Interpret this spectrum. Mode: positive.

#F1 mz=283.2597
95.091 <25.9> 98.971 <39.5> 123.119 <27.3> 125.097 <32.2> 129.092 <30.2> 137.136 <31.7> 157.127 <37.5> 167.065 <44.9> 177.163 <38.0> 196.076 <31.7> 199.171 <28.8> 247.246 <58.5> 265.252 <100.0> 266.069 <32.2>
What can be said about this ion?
Ion formula C18H35O2+; adduct and structure open. This scan alone may not settle the call. Some main peaks are unassigned, so the spectrum may be mixed. It comes off at 62 s.

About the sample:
Source given for the study: environmental samples
Instrument: maXis
Run details: method: reverse phase C18, positive ESI, maXis II; setting: semi-arid steppe facility; treatment: cadaver decomposition; material: soil swab near human cadaver
Project: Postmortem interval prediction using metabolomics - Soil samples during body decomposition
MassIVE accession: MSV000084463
